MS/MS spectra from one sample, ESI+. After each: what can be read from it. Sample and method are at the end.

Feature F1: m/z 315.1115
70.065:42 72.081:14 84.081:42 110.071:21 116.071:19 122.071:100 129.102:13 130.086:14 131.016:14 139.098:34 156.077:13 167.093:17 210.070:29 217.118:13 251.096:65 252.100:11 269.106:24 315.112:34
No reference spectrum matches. Tentative formulas, best first: C12H19N4O4S+, score 0.23. Precursor loses CH2O2 to 269.106, CH2O2 + H2O to 251.096. By mass alone: 116.071 C5H10NO2+, 84.081 C5H10N+, 72.081 C4H10N+, 70.065 C4H8N+. Often a marker: 84.081 (lysine or pipecolate immonium), 70.065 (proline immonium); isomers are possible. Retention time: 0.4 min.

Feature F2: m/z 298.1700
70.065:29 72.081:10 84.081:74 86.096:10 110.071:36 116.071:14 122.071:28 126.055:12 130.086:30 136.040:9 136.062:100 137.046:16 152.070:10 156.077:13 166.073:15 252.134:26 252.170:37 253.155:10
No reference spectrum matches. No confident formula. By mass alone: 86.096 C5H12N+, 84.081 C5H10N+, 72.081 C4H10N+, 70.065 C4H8N+. Often a marker: 84.081 (lysine or pipecolate immonium), 70.065 (proline immonium); isomers are possible. Retention time: 0.4 min.

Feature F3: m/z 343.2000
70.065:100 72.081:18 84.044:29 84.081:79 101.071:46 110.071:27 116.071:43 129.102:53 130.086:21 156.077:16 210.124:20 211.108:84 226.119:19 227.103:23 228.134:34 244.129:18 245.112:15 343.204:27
Likely formula C15H26N4O5 ([M+H]+, ion C15H27N4O5+). Retention time: 0.4 min.
Fragment ions: m/z 70.065 C4H8N+; m/z 72.081 C4H10N+; m/z 84.044 C4H6NO+; m/z 84.081 C5H10N+; m/z 101.071 C4H9N2O+; m/z 110.071 C5H8N3+; m/z 116.071 C5H10NO2+; m/z 129.102 C6H13N2O+; m/z 130.086 C6H12NO2+; m/z 156.077 C6H10N3O2+ (C9H17NO3 lost); m/z 210.124 C10H16N3O2+ (C5H11NO3 lost); m/z 211.108 C10H15N2O3+ (C5H12N2O2 lost); m/z 226.119 C10H16N3O3+ (C5H11NO2 lost); m/z 227.103 C10H15N2O4+ (C5H12N2O lost); m/z 228.134 C10H18N3O3+ (C5H9NO2 lost); m/z 244.129 C10H18N3O4+ (C5H9NO lost); m/z 245.112 C10H17N2O5+ (C5H10N2 lost)

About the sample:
Species: Mus musculus
Acquired on: Q Exactive
Preparation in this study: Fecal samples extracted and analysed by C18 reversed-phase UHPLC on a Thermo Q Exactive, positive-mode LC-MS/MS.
Latitude and longitude as deposited: 42.06 N, 87.67 W
Method: C18 RP UHPLC, Q Exactive, positive mode
Strain: C57BL/6N
Medium: regular chow diet
Time: before sleep disruption
Material: feces
Treatment: control (no sleep disruption)
Project: ONR MouseStudy
